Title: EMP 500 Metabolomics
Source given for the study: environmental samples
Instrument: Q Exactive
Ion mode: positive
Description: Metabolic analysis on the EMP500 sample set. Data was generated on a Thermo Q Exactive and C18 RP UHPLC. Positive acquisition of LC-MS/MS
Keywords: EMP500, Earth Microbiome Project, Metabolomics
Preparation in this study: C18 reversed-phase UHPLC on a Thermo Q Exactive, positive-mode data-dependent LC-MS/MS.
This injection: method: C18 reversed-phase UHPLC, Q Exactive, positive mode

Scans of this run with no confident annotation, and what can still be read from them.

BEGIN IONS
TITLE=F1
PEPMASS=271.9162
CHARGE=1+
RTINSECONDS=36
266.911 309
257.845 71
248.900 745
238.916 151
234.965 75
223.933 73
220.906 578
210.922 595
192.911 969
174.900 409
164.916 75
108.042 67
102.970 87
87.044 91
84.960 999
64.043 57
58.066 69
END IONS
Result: Reads as inorganic or metal-containing ion.

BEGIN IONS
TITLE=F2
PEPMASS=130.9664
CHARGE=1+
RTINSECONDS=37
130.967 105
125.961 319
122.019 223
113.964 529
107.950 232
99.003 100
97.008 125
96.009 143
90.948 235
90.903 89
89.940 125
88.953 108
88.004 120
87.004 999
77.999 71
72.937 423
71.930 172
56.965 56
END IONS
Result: Likely iron adduct ion: FeC2H5NO2+.

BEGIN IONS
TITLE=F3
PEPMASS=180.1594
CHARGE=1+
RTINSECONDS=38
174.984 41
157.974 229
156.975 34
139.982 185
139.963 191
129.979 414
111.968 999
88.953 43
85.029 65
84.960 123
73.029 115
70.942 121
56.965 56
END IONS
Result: Reads as inorganic or metal-containing ion.

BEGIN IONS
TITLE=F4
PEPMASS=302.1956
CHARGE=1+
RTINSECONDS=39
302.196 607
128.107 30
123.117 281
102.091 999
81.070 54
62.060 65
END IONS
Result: Tentatively CC1(C)CC(OC(=O)CCC(=O)O)CC(C)(C)N1CCO (C15H27NO5, [M+H]+).
Fragment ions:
  302.196 precursor
  123.117 C9H15+
  102.091 C5H12NO+
  81.070 C6H9+
  62.060 C2H8NO+
Structure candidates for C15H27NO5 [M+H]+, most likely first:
  CC1(C)CC(OC(=O)CCC(=O)O)CC(C)(C)N1CCO (66%)
  CC1(C)CC(O)CC(C)(C)N1CCOC(=O)CCC(=O)O (5%)
  CCON1C(C)(C)CC(OC(=O)CCC(=O)O)CC1(C)C (4%)
  CC(O)N1C(C)(C)CC(OC(=O)CCC(=O)O)CC1(C)C (3%)
  not listed (22%)

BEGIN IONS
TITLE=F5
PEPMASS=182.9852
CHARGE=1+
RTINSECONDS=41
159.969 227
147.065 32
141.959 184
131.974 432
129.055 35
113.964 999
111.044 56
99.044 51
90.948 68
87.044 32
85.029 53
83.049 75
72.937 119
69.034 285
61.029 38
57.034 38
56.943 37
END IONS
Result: Reads as inorganic or metal-containing ion.

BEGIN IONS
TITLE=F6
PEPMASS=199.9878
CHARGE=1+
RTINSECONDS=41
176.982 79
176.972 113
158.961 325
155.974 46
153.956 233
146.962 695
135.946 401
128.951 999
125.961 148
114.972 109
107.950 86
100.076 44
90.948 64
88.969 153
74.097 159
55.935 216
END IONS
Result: Reads as inorganic or metal-containing ion.

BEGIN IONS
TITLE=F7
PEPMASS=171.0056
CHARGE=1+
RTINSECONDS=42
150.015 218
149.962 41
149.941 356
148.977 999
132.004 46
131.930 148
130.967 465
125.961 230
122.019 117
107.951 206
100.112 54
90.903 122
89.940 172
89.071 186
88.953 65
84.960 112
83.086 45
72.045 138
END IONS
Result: Reads as inorganic or metal-containing ion.

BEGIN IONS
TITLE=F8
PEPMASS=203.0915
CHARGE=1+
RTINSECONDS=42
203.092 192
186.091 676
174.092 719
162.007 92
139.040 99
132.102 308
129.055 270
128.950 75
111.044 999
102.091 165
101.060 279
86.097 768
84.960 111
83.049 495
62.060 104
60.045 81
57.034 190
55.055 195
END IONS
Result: Best ion formula, uncertain: C10H11N4O+. This scan alone may not settle the call.

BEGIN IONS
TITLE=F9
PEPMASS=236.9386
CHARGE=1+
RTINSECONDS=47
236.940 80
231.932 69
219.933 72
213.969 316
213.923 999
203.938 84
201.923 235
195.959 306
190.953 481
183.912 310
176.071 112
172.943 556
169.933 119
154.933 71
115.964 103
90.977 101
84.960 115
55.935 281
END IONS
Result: Reads as inorganic or metal-containing ion.

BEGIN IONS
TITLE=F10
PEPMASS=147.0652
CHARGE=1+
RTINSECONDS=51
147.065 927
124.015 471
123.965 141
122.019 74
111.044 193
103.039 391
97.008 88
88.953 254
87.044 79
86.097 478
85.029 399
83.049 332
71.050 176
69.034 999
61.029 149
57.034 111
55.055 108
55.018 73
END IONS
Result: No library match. No formula scored well. Losses from the precursor: 2 H2O to 111.044, CH2O2 + H2O to 83.049. Low-mass fragments fit 103.039 C4H7O3+, 87.044 C4H7O2+, 85.029 C4H5O2+, 83.049 C5H7O+, 71.050 C4H7O+, 69.034 C4H5O+, 61.029 C2H5O2+, 57.034 C3H5O+, 55.055 C4H7+, 55.018 C3H3O+.

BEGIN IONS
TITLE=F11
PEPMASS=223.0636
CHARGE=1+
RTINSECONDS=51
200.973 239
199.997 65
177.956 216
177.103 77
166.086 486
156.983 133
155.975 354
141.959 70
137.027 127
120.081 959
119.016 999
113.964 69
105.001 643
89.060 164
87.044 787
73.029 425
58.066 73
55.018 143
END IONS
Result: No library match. No formula scored well. Low-mass fragments fit 120.081 C8H10N+, 89.060 C4H9O2+, 87.044 C4H7O2+, 73.029 C3H5O2+, 58.066 C3H8N+, 55.018 C3H3O+. Often a marker: 120.081 (phenylalanine immonium), 89.060 (polyethylene glycol unit); isomers are possible.

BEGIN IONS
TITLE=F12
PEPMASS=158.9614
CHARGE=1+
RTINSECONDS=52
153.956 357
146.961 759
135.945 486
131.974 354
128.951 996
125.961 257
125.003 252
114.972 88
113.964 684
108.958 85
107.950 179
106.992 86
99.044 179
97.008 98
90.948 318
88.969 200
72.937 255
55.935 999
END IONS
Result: Reads as inorganic or metal-containing ion.

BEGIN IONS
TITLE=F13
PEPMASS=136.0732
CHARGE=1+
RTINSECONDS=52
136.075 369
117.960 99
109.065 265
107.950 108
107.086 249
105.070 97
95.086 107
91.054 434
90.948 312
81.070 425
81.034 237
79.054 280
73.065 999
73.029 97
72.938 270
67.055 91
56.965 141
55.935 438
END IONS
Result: Composition C6H11NNaO+; not identified further. Another ion of the same compound would help confirm this.

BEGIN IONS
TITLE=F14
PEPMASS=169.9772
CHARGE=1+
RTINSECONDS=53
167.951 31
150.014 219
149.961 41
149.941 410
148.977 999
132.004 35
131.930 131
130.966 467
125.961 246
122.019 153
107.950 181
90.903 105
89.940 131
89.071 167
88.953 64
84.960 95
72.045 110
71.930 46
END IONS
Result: Reads as inorganic or metal-containing ion.

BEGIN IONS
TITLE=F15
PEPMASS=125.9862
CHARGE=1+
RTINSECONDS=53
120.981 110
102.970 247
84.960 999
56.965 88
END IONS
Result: Likely calcium adduct ion: CaC3H4NO2+.
